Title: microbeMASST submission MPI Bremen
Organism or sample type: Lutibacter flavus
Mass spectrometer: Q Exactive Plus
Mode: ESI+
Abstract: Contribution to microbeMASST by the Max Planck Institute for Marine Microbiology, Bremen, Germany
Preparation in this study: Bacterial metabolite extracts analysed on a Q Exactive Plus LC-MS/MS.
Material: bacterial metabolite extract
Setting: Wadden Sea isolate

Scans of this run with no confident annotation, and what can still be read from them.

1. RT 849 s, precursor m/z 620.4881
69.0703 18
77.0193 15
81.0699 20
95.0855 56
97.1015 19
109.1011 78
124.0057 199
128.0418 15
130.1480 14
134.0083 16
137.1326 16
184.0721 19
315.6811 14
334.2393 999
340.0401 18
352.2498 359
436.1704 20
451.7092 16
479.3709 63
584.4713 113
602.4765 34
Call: [M+H]+ of C34H69NO6S; a weak lead is Sulfobacin A, CC(C)CCCCCCCCCCCC(O)CC(=O)NC(CS(=O)(=O)O)C(O)CCCCCCCCCCCC(C)C or something close to it. Likely class: Fatty Acyls. Confidence 0.54.
Peak formulas, by exact mass: 95.0855 C7H11+ | 109.1011 C8H13+ | 124.0057 C2H6NO3S+ | 334.2393 C17H36NO3S+ | 352.2498 C17H38NO4S+ | 584.4713 C34H66NO4S+
Possible structures for C34H69NO6S [M+H]+ (probability): Sulfobacin A, CC(C)CCCCCCCCCCCC(O)CC(=O)NC(CS(=O)(=O)O)C(O)CCCCCCCCCCCC(C)C 54% | CCCCCCCCCCCCCCCC(O)C(=O)NC(CS(=O)(=O)O)C(O)CCCCCCCCCCCCCC 9% | none of these 37%

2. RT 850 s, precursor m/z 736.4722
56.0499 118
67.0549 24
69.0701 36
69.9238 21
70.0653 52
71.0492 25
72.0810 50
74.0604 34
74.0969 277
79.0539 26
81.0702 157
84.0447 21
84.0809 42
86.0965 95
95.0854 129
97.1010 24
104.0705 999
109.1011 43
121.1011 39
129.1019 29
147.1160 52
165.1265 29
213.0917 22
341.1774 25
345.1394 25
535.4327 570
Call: Small ions: 147.1160 C11H15+, 104.0705 C4H10NO2+, 95.0854 C7H11+, 86.0965 C5H12N+, 81.0702 C6H9+, 74.0969 C4H12N+, 70.0653 C4H8N+, 56.0499 C3H6N+. No formula scored well. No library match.

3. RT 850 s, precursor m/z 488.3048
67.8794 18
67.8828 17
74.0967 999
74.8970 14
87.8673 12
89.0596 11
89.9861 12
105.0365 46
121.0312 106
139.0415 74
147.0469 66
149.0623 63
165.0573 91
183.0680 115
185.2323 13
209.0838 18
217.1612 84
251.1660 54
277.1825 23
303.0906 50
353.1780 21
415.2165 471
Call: Small ions: 74.0967 C4H12N+. Candidate ion formulas, none certain: C21H46NO11+ (score 0.25, explains 59%). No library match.

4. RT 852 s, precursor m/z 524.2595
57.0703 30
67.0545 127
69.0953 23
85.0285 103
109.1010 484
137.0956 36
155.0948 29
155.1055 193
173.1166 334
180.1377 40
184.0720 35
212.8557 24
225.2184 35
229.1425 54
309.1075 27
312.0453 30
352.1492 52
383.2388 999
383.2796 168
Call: Small ions: 109.1010 C8H13+, 85.0285 C4H5O2+, 67.0545 C5H7+. No formula scored well. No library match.

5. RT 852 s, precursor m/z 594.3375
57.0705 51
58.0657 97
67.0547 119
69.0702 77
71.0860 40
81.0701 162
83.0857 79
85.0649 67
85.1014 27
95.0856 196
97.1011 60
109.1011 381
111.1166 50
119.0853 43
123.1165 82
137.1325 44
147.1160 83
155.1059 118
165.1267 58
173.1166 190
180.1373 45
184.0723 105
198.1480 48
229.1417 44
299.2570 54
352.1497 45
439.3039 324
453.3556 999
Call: Candidate ion formulas, none certain: C28H53NO10P+ (score 0.70, explains 97%); C33H49NNaO7+ (score 0.16, explains 97%). The first would be C28H52NO10P as [M+H]+. Assuming C28H53NO10P+: assigned ions: 453.3556 C27H49O5+, 439.3039 C25H43O6+, 299.2570 C18H35O3+, 198.1480 C11H20NO2+, 184.0723 C5H15NO4P+, 180.1373 C11H18NO+, 173.1166 C9H17O3+, 165.1267 C11H17O+, 155.1059 C9H15O2+, 147.1160 C11H15+, 137.1325 C10H17+, 123.1165 C9H15+, 119.0853 C9H11+, 111.1166 C8H15+, 109.1011 C8H13+, 97.1011 C7H13+, 95.0856 C7H11+, 85.0649 C5H9O+, 83.0857 C6H11+, 81.0701 C6H9+, 71.0860 C5H11+, 69.0702 C5H9+, 67.0547 C5H7+, 58.0657 C3H8N+, 57.0705 C4H9+. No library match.

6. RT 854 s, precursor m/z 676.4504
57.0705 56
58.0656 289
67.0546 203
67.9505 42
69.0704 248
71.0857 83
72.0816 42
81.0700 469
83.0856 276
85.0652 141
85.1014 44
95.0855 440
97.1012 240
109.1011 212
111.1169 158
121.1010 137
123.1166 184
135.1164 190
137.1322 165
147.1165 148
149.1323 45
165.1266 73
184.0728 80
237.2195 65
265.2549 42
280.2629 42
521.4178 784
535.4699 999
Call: Candidate ion formulas, none certain: C35H67NO9P+ (score 0.60, explains 100%). Assuming C35H67NO9P+: fragment formulas: 535.4699 C34H63O4+, 521.4178 C32H57O5+, 280.2629 C18H34NO+, 184.0728 C5H15NO4P+, 165.1266 C11H17O+, 149.1323 C11H17+, 147.1165 C11H15+, 137.1322 C10H17+, 135.1164 C10H15+, 123.1166 C9H15+, 121.1010 C9H13+, 111.1169 C8H15+, 109.1011 C8H13+, 97.1012 C7H13+, 95.0855 C7H11+, 85.1014 C6H13+, 85.0652 C5H9O+, 83.0856 C6H11+, 81.0700 C6H9+, 72.0816 C4H10N+, 71.0857 C5H11+, 69.0704 C5H9+, 67.0546 C5H7+, 58.0656 C3H8N+, 57.0705 C4H9+. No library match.

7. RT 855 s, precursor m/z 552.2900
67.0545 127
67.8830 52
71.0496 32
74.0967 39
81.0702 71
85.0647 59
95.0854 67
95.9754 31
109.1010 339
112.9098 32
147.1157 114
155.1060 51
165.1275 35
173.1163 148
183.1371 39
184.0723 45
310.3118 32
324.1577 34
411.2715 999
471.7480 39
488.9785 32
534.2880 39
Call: Tentative composition C25H47NO10P+.

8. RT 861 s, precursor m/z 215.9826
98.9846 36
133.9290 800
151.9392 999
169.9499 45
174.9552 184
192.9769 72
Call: Reads as inorganic or metal-containing ion. Confidence 0.80.

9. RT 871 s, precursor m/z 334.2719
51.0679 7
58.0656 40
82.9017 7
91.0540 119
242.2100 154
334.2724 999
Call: Likely formula C21H36NO2 ([M]+, ion C21H36NO2+). Likely class: Benzene and substituted derivatives. Confidence 0.98.
Peak formulas, by exact mass: 58.0656 C3H8N+ | 91.0540 C7H7+ | 334.2724 C21H36NO2+ (precursor)
Possible structures for C21H36NO2 [M]+ (probability): C[N+](C)(CCCCCCCCCCCC(=O)O)Cc1ccccc1 (in silico) 20% | none of these 80%

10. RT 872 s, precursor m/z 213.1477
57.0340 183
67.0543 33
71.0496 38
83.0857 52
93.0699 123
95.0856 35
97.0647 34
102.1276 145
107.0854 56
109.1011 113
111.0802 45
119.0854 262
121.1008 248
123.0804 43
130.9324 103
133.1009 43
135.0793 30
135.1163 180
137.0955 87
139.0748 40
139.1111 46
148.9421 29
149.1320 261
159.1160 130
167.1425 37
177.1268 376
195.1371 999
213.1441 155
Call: Likely formula C12H20O3 ([M+H]+, ion C12H21O3+). Confidence 0.83.
Peak formulas, by exact mass: 57.0340 C3H5O+ | 83.0857 C6H11+ | 93.0699 C7H9+ | 107.0854 C8H11+ | 109.1011 C8H13+ | 111.0802 C7H11O+ | 119.0854 C9H11+ | 121.1008 C9H13+ | 123.0804 C8H11O+ | 133.1009 C10H13+ | 135.1163 C10H15+ | 137.0955 C9H13O+ | 139.0748 C8H11O2+ | 139.1111 C9H15O+ | 149.1320 C11H17+ | 159.1160 C12H15+ | 177.1268 C12H17O+ | 195.1371 C12H19O2+

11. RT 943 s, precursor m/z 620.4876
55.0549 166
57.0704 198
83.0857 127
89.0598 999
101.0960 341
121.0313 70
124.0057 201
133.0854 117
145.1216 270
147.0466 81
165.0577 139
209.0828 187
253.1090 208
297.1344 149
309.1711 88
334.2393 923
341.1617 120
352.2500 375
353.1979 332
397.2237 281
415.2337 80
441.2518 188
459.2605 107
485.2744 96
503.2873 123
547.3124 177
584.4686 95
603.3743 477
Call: Likely formula C34H69NO6S ([M+H]+, ion C34H70NO6S+). Likely class: Fatty Acyls. This scan alone may not settle the call. Confidence 0.88.
Peak formulas, by exact mass: 55.0549 C4H7+ | 57.0704 C4H9+ | 83.0857 C6H11+ | 101.0960 C6H13O+ | 121.0313 C4H9O2S+ | 124.0057 C2H6NO3S+ | 145.1216 C8H17O2+ | 147.0466 C6H11O2S+ | 165.0577 C6H13O3S+ | 334.2393 C17H36NO3S+ | 352.2500 C17H38NO4S+ | 353.1979 C16H33O6S+ | 584.4686 C34H66NO4S+
Possible structures for C34H69NO6S [M+H]+ (probability): Sulfobacin A, CC(C)CCCCCCCCCCCC(O)CC(=O)NC(CS(=O)(=O)O)C(O)CCCCCCCCCCCC(C)C 44% | CCCCCCCCCCCCCCCC(O)C(=O)NC(CS(=O)(=O)O)C(O)CCCCCCCCCCCCCC 7% | none of these 49%

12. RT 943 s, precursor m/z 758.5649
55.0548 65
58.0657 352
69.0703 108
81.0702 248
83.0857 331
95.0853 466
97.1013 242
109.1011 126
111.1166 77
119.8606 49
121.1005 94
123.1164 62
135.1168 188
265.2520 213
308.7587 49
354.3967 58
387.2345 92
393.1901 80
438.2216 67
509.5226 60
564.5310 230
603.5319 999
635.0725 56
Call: Likely formula C42H80NO8P ([M+H]+, ion C42H81NO8P+). Likely class: Glycerophospholipids. Confidence 0.93.
Peak formulas, by exact mass: 55.0548 C4H7+ | 58.0657 C3H8N+ | 69.0703 C5H9+ | 81.0702 C6H9+ | 83.0857 C6H11+ | 95.0853 C7H11+ | 97.1013 C7H13+ | 109.1011 C8H13+ | 111.1166 C8H15+ | 121.1005 C9H13+ | 123.1164 C9H15+ | 135.1168 C10H15+ | 265.2520 C18H33O+ | 603.5319 C39H71O4+
Possible structures for C42H80NO8P [M+H]+ (probability): CCCCCCCCC=CCCCCCCCC(=O)OCC(COP(=O)(O)OCCNC)OC(=O)CCCCCCCC=CCCCCCCCC 30% | CCCCCCCCC=CCCCCCCCC(=O)OCC(COP(=O)(O)OCCCN)OC(=O)CCCCCCCC=CCCCCCCCC 3% | none of these 67%

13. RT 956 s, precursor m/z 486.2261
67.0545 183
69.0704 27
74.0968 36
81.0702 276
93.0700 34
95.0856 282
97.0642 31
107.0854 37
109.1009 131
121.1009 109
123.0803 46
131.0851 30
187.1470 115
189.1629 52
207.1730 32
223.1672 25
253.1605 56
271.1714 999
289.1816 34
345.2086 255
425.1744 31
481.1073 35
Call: Precursor loses C2H8NO4P to 345.2086. Small ions: 121.1009 C9H13+, 109.1009 C8H13+, 95.0856 C7H11+, 81.0702 C6H9+, 67.0545 C5H7+. No formula scored well. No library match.

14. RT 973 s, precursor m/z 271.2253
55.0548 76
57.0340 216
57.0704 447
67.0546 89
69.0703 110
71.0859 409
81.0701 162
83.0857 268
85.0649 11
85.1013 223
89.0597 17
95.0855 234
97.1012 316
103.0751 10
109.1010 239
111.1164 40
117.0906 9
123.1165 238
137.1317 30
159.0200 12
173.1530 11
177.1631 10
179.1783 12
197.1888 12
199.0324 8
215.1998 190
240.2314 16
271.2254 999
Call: A weak lead: MG 13:0, C16H32O4, [M+H-H2O]+. Confidence 0.55.
Peak formulas, by exact mass: 55.0548 C4H7+ | 57.0340 C3H5O+ | 57.0704 C4H9+ | 67.0546 C5H7+ | 69.0703 C5H9+ | 71.0859 C5H11+ | 81.0701 C6H9+ | 83.0857 C6H11+ | 85.1013 C6H13+ | 95.0855 C7H11+ | 97.1012 C7H13+ | 109.1010 C8H13+ | 111.1164 C8H15+ | 123.1165 C9H15+ | 137.1317 C10H17+ | 215.1998 C13H27O2+ | 271.2254 C16H31O3+ (precursor)

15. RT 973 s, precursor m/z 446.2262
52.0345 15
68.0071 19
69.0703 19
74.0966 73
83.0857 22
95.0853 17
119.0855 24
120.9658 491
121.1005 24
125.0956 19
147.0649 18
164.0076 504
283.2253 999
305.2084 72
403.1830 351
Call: Likely the lipid LPE 14:1 (C19H38NO7P, [M+Na]+). Confidence 0.77.
Peak formulas, by exact mass: 74.0966 C4H12N+ | 164.0076 C2H8NNaO4P+ | 283.2253 C17H31O3+ | 305.2084 C17H30NaO3+

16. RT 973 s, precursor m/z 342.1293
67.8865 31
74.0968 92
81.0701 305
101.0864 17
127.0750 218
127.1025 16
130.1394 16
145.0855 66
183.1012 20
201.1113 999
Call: Tentative composition C12H25NO8P+. Likely class: Glycerophospholipids. Confidence 0.79.
Peak formulas, by exact mass: 74.0968 C4H12N+ | 81.0701 C6H9+ | 127.0750 C7H11O2+ | 145.0855 C7H13O3+ | 201.1113 C10H17O4+

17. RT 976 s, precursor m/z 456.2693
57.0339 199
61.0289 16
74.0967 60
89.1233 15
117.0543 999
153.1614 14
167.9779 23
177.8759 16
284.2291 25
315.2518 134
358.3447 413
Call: Precursor loses C2H8NO4P to 315.2518. Small ions: 117.0543 C5H9O3+, 74.0967 C4H12N+, 57.0339 C3H5O+. No formula scored well. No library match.

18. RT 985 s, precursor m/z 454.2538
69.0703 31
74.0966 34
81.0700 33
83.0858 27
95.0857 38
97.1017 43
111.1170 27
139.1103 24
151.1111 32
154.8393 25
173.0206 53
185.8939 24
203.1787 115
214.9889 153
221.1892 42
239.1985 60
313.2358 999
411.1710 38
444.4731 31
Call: Tentative composition C20H41NO8P+. Likely class: Glycerophospholipids. Confidence 0.80.
Peak formulas, by exact mass: 97.1017 C7H13+ | 173.0206 C3H10O6P+ | 203.1787 C15H23+ | 221.1892 C15H25O+ | 313.2358 C18H33O4+

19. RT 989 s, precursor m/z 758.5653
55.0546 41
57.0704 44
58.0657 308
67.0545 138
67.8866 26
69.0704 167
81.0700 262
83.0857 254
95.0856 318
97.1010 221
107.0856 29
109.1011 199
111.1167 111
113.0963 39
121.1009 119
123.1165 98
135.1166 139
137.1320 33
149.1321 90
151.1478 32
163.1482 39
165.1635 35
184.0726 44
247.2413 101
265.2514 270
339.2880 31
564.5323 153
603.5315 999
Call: Likely formula C42H80NO8P ([M+H]+, ion C42H81NO8P+). Likely class: Glycerophospholipids. Confidence 0.98.
Peak formulas, by exact mass: 55.0546 C4H7+ | 57.0704 C4H9+ | 58.0657 C3H8N+ | 67.0545 C5H7+ | 69.0704 C5H9+ | 81.0700 C6H9+ | 83.0857 C6H11+ | 95.0856 C7H11+ | 97.1010 C7H13+ | 109.1011 C8H13+ | 111.1167 C8H15+ | 121.1009 C9H13+ | 123.1165 C9H15+ | 135.1166 C10H15+ | 149.1321 C11H17+ | 184.0726 C5H15NO4P+ | 247.2413 C18H31+ | 265.2514 C18H33O+ | 564.5323 C36H70NO3+ | 603.5315 C39H71O4+
Possible structures for C42H80NO8P [M+H]+ (probability): CCCCCCCCC=CCCCCCCCC(=O)OCC(COP(=O)(O)OCCNC)OC(=O)CCCCCCCC=CCCCCCCCC 30% | CCCCCCCCC=CCCCCCCCC(=O)OCC(COP(=O)(O)OCCCN)OC(=O)CCCCCCCC=CCCCCCCCC 3% | none of these 67%
